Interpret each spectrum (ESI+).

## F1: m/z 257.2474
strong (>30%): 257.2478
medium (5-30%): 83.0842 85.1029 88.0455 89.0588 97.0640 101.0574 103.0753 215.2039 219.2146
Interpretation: Ion formula C16H33O2+; adduct and structure open. Observed at 411 s.

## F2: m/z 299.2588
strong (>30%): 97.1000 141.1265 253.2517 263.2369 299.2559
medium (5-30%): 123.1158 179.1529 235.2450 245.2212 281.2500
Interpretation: C18H35O3+; most likely C18H34O3 as [M+H]+. No structure assigned. (p = 0.83). Observed at 339 s.
Chance of each structure for C18H34O3 [M+H]+: 10-Oxooctadecanoic acid, CCCCCCCCC(=O)CCCCCCCCC(=O)O, p=25%; FA 18:1+1O, CCCCCCCCC1OC1CCCCCCCC(=O)O, p=5%; not listed, p=70%
Annotated peaks: 299.2559: C18H35O3+ (precursor); 263.2369: C18H31O+ loss of 2 H2O; 253.2517: C17H33O+ loss of CH2O2; 141.1265: C9H17O+; 123.1158: C9H15+; 97.1000: C7H13+

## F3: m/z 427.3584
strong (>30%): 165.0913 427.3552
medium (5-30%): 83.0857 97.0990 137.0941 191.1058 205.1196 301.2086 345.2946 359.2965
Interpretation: C29H47O2+; most likely C29H46O2 as [M+H]+. No structure assigned. Likely class: Prenol lipids. (p = 0.78). Observed at 401 s.
Chance of each structure for C29H46O2 [M+H]+: CC(C)=CCCC(C)=CCCC(C)CCCC1(C)CCc2c(C)c(O)c(C)c(C)c2O1, p=34%; Cc1c(C)c2c(c(C)c1O)CCC(C)(CCCC(C)CC=CC(C)C=CCC(C)C)O2, p=9%; CC(C)=CCCC(C)CCCC(C)=CCCC1(C)CCc2c(C)c(O)c(C)c(C)c2O1 (in silico), p=4%; not listed, p=53%
Annotated peaks: 427.3552: C29H47O2+ (precursor); 359.2965: C24H39O2+ loss of C5H8; 191.1058: C12H15O2+; 165.0913: C10H13O2+; 83.0857: C6H11+

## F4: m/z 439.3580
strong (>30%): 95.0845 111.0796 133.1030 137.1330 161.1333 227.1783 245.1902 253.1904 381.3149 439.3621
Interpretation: Ion formula C30H47O2+; adduct and structure open. Observed at 348 s.

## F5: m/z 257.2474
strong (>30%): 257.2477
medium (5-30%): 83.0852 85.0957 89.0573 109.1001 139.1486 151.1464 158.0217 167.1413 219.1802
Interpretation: C16H33O2+; most likely C16H32O2 as [M+H]+. No structure assigned. Observed at 411 s.

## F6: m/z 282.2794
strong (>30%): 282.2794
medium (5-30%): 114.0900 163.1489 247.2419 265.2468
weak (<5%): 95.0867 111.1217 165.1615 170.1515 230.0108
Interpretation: C18H36NO+; most likely C18H35NO as [M+H]+. No structure assigned. Observed at 383 s.

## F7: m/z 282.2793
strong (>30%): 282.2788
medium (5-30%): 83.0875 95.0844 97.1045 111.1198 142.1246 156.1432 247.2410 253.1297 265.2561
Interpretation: Ion formula C18H36NO+; adduct and structure open. Observed at 382 s.

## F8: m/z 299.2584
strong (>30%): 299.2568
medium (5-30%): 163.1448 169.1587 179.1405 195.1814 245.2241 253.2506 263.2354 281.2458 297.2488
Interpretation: Ion formula C18H35O3+; adduct and structure open. Observed at 341 s.

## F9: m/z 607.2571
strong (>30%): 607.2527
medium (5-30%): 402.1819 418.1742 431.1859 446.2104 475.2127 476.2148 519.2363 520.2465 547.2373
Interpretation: Mass differences fit C2H4O2 to 547.2373, C5H8O4 to 475.2127. Observed at 360 s.

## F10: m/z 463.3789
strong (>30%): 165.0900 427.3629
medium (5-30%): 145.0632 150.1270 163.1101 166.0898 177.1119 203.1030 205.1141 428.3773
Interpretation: Ion formula probably C29H51O4+. Observed at 401 s.

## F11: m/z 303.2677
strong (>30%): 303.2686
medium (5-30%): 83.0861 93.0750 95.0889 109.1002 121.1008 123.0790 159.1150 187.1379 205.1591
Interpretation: Ion formula C21H35O+; adduct and structure open. Observed at 391 s.

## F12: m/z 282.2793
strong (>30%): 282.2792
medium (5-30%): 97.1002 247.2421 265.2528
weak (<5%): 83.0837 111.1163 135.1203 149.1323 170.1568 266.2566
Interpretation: Likely the lipid FA 18:1 amide (C18H35NO, [M+H]+). (p = 0.89). Observed at 382 s.
Annotated peaks: 282.2792: C18H36NO+ (precursor); 265.2528: C18H33O+ loss of NH3; 247.2421: C18H31+ loss of H2O + NH3; 149.1323: C11H17+; 111.1163: C8H15+; 97.1002: C7H13+

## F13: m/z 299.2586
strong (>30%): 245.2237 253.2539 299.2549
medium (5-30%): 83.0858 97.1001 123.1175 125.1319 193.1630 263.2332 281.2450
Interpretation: Mass differences fit CH2O2 to 253.2539. By mass alone: 125.1319 C9H17+, 123.1175 C9H15+, 97.1001 C7H13+, 83.0858 C6H11+. Observed at 339 s.

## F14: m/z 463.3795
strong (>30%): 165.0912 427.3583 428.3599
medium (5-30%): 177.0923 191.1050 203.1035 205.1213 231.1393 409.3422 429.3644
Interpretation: Tentatively Cc1c(C)c2c(c(C)c1O)CCC(C)(CCCC(C)CCCC(C)(O)CCCC(C)(C)O)O2 or a related isomer (C29H50O4, [M+H]+). Likely class: Prenol lipids. (p = 0.51). Observed at 400 s.
Chance of each structure for C29H50O4 [M+H]+: Cc1c(C)c2c(c(C)c1O)CCC(C)(CCCC(C)CCCC(C)(O)CCCC(C)(C)O)O2, p=37%; CC1=C(C)C(=O)C(CCC(C)(O)CCCC(C)CCCC(C)CCCC(C)(C)O)=C(C)C1=O, p=10%; Cc1c(C)c2c(c(C)c1O)CCC(C)(CCCC(C)CC(O)CC(C)CCCC(C)(C)O)O2, p=9%; Cc1c(C)c2c(c(C)c1O)CC(O)C(C)(CCCC(C)CCCC(C)CCCC(C)CO)O2 (in silico), p=4%; not listed, p=40%
Annotated peaks: 427.3583: C29H47O2+ loss of 2 H2O; 231.1393: C15H19O2+; 205.1213: C13H17O2+; 165.0912: C10H13O2+

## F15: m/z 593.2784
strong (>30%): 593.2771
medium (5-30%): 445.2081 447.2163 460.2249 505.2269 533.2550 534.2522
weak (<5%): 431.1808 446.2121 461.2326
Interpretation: Ion formula probably C35H37N4O5+. A better scan would help confirm this. (p = 0.68). Observed at 402 s.
Annotated peaks: 593.2771: C35H37N4O5+ (precursor); 534.2522: C34H34N2O4+•; 533.2550: C33H33N4O3+ loss of C2H4O2; 505.2269: C33H31NO4+•; 461.2326: C30H29N4O+; 446.2121: C31H28NO2+
